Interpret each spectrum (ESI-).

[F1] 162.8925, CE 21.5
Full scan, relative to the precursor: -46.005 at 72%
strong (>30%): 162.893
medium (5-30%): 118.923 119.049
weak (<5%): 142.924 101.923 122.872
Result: Likely inorganic or metal-containing ion. RT = 2418 s

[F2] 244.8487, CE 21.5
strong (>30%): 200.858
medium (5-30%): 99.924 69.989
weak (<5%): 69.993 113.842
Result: Likely inorganic or metal-containing ion. RT = 2422 s

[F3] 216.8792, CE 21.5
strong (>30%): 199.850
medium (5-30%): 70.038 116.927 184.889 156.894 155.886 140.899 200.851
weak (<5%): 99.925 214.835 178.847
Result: Likely inorganic or metal-containing ion. The spectrum may be mixed. RT = 2419 s

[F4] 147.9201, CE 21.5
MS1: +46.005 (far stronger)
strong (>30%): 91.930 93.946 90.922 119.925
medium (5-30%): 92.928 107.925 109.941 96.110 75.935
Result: Likely inorganic or metal-containing ion. RT = 2421 s

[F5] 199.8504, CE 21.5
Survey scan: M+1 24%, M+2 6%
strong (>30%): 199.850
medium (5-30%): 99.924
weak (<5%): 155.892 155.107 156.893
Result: Likely inorganic or metal-containing ion. RT = 2421 s

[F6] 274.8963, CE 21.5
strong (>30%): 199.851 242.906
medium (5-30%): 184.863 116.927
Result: Likely inorganic or metal-containing ion. RT = 2417 s

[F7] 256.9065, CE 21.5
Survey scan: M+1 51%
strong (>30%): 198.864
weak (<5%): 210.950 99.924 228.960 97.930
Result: Likely inorganic or metal-containing ion. This scan alone may not settle the call. RT = 2422 s

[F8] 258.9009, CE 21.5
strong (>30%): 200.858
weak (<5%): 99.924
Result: Likely inorganic or metal-containing ion. This scan alone may not settle the call. RT = 2419 s

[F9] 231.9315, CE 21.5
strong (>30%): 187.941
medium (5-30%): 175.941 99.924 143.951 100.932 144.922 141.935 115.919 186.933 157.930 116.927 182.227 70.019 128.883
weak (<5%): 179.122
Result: Likely inorganic or metal-containing ion. RT = 2418 s

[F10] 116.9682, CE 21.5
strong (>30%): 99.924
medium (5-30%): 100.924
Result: Likely inorganic or metal-containing ion. This scan alone may not settle the call. The spectrum may be mixed. RT = 2422 s

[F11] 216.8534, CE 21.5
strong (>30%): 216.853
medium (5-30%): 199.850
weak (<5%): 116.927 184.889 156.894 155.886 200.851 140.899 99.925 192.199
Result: Likely inorganic or metal-containing ion. RT = 2419 s

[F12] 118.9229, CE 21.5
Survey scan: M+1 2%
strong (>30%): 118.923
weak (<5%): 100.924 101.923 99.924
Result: Likely inorganic or metal-containing ion. RT = 2418 s

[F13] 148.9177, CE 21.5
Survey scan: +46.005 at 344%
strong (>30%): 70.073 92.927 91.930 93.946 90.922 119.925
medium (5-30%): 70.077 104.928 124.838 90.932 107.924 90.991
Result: Likely inorganic or metal-containing ion. RT = 2422 s

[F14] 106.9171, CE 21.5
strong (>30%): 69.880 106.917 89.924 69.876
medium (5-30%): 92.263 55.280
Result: Likely inorganic or metal-containing ion. This scan alone may not settle the call. RT = 2417 s

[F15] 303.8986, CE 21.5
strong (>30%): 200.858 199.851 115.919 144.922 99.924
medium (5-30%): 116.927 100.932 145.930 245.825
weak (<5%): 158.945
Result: Likely inorganic or metal-containing ion. RT = 2421 s

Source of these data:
Sample origin: Solanum lycopersicum
Acquired on: Thermo Q Exactive Plus Orbitrap
Extract: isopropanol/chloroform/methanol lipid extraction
Strain: Moneymaker
Material: roots
Method: C30 reversed phase, negative mode
Treatment: hypoxia (48 h waterlogging)
Run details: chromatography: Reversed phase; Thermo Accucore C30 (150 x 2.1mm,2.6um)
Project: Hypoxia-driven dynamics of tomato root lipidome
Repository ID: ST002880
